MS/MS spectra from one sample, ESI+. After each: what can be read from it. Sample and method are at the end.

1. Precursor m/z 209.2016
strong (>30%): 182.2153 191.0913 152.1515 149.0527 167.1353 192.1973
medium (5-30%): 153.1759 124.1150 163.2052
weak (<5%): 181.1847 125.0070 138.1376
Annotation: Composition C13H25N2+; not identified further. A better scan would help confirm this. RT = 23.6 min

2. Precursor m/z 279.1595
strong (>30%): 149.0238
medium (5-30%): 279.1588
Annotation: Ion C16H23O4+, likely [M+H]+ of C16H22O4; structure open. Class: Benzene and substituted derivatives. RT = 23.7 min.
Candidates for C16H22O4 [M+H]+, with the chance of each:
- Dibutyl phthalate, CCCCOC(=O)c1ccccc1C(=O)OCCCC: 0.34
- Octyl hydrogen phthalate, CCCCCCCCOC(=O)c1ccccc1C(=O)O: 0.05
- Diisobutyl phthalate, CC(C)COC(=O)c1ccccc1C(=O)OCC(C)C: 0.05
- not listed: 0.56
Peak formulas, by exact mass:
- 149.0238 C8H5O3+ (C8H18O lost)
- 279.1588 C16H23O4+ precursor

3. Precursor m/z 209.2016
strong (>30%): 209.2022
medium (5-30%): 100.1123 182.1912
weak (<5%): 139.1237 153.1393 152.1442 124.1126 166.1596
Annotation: Ion C13H25N2+, likely [M+H]+ of C13H24N2; structure open. RT = 23.8 min.
Peak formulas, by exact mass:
- 100.1123 C6H14N+ (C7H11N lost)
- 124.1126 C8H14N+ (C5H11N lost)
- 139.1237 C8H15N2+ (C5H10 lost)
- 152.1442 C10H18N+ (C3H7N lost)
- 153.1393 C9H17N2+ (C4H8 lost)
- 166.1596 C11H20N+ (C2H5N lost)
- 182.1912 C12H24N+ (HCN lost)
- 209.2022 C13H25N2+ precursor

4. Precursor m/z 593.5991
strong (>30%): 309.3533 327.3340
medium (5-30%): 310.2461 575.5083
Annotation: Ion formula probably C38H77N2O2+. A better scan would help confirm this. RT = 23.8 min

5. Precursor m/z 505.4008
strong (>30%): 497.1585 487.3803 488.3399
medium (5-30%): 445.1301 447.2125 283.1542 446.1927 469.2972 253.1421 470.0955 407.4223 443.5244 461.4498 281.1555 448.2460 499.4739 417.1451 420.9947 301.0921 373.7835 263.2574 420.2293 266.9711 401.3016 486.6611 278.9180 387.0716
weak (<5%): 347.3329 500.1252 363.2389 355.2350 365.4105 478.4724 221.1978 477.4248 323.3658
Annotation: Ion formula probably C30H53N2O4+. A better scan would help confirm this. Some main peaks are unassigned, so the spectrum may be mixed. RT = 23.9 min

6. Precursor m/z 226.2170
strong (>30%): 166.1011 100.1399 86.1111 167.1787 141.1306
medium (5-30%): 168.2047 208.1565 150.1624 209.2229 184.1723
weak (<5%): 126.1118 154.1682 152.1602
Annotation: Composition C14H28NO+; not identified further. A better scan would help confirm this. RT = 23.9 min

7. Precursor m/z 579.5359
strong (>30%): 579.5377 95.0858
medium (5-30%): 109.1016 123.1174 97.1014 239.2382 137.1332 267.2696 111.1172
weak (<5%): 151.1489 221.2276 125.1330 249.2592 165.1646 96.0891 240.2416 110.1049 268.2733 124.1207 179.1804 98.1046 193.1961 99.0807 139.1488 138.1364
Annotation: Ion formula probably C37H71O4+. RT = 24.0 min.
Peak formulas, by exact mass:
- 95.0858 C7H11+
- 97.1014 C7H13+
- 109.1016 C8H13+
- 111.1172 C8H15+
- 123.1174 C9H15+
- 125.1330 C9H17+
- 137.1332 C10H17+
- 151.1489 C11H19+
- 165.1646 C12H21+
- 239.2382 C16H31O+
- 579.5377 C37H71O4+ precursor

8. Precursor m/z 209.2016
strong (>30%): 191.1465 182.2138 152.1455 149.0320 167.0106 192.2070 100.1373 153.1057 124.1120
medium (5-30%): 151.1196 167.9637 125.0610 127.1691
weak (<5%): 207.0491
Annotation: Composition C13H25N2+; not identified further. A better scan would help confirm this. RT = 24.0 min

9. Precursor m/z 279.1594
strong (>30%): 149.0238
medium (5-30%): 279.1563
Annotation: Ion C16H23O4+, likely [M+H]+ of C16H22O4; structure open. Class: Benzene and substituted derivatives. RT = 24.1 min.
Candidates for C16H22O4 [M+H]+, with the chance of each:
- Dibutyl phthalate, CCCCOC(=O)c1ccccc1C(=O)OCCCC: 0.34
- Octyl hydrogen phthalate, CCCCCCCCOC(=O)c1ccccc1C(=O)O: 0.06
- Diisobutyl phthalate, CC(C)COC(=O)c1ccccc1C(=O)OCC(C)C: 0.06
- not listed: 0.54
Peak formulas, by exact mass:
- 149.0238 C8H5O3+ (C8H18O lost)
- 279.1563 C16H23O4+ precursor

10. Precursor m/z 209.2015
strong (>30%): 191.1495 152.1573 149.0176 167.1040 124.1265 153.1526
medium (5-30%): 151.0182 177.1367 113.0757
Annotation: Composition C13H25N2+; not identified further. A better scan would help confirm this. RT = 24.2 min

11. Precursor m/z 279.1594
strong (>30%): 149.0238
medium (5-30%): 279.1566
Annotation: Ion C16H23O4+, likely [M+H]+ of C16H22O4; structure open. Class: Benzene and substituted derivatives. RT = 24.3 min.
Candidates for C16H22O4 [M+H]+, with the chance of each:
- Dibutyl phthalate, CCCCOC(=O)c1ccccc1C(=O)OCCCC: 0.34
- Diisobutyl phthalate, CC(C)COC(=O)c1ccccc1C(=O)OCC(C)C: 0.05
- Octyl hydrogen phthalate, CCCCCCCCOC(=O)c1ccccc1C(=O)O: 0.05
- not listed: 0.56
Peak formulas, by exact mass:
- 149.0238 C8H5O3+ (C8H18O lost)
- 279.1566 C16H23O4+ precursor

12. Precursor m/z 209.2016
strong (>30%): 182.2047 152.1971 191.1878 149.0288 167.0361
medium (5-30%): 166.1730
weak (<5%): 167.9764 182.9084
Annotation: Ion formula probably C13H25N2+. A better scan would help confirm this. RT = 24.4 min

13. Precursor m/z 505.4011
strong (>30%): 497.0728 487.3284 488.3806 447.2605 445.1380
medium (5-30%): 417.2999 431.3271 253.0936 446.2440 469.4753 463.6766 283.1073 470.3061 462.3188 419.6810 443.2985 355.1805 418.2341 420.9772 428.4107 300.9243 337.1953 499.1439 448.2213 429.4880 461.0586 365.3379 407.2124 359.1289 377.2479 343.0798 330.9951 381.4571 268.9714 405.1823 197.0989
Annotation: Ion formula probably C30H53N2O4+. A better scan would help confirm this. RT = 24.4 min

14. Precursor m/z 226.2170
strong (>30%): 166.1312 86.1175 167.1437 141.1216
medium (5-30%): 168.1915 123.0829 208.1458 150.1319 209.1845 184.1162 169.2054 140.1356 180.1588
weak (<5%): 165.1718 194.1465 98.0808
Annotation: Losses from the precursor: C3H9N to 167.1437. Low-mass fragments fit 167.1437 C11H19O+. No formula scored well. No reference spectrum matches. RT = 24.4 min

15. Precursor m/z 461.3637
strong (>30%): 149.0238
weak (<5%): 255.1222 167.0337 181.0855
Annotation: Ion C29H49O4+, likely [M+H]+ of C29H48O4; structure open. Class: Benzene and substituted derivatives. RT = 24.5 min.
Candidates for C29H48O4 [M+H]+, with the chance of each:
- 1-O-decyl 2-O-undecyl benzene-1,2-dicarboxylate, CCCCCCCCCCCOC(=O)c1ccccc1C(=O)OCCCCCCCCCC: 0.16
- 2-henicosoxycarbonylbenzoic acid, CCCCCCCCCCCCCCCCCCCCCOC(=O)c1ccccc1C(=O)O: 0.10
- 2-O-heptan-2-yl 1-O-tetradecyl benzene-1,2-dicarboxylate, CCCCCCCCCCCCCCOC(=O)c1ccccc1C(=O)OC(C)CCCCC: 0.03
- not listed: 0.71
Peak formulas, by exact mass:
- 149.0238 C8H5O3+

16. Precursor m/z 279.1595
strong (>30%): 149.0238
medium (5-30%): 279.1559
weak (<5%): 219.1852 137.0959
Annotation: Tentatively Dibutyl phthalate, CCCCOC(=O)c1ccccc1C(=O)OCCCC or a related isomer (C16H22O4, [M+H]+). Class: Benzene and substituted derivatives. RT = 24.5 min.
Candidates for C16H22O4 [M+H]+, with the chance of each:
- Dibutyl phthalate, CCCCOC(=O)c1ccccc1C(=O)OCCCC: 0.52
- Diisobutyl phthalate, CC(C)COC(=O)c1ccccc1C(=O)OCC(C)C: 0.06
- Octyl hydrogen phthalate, CCCCCCCCOC(=O)c1ccccc1C(=O)O: 0.04
- not listed: 0.38
Peak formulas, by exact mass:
- 149.0238 C8H5O3+ (C8H18O lost)

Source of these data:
Organism: Homo sapiens
Instrument: LTQ Velos ETD
Preparation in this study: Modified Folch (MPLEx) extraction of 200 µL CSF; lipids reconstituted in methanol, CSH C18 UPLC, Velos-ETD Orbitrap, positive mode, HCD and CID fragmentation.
Material: cerebrospinal fluid
Method: lipidomics LC-MS/MS positive mode
Clinical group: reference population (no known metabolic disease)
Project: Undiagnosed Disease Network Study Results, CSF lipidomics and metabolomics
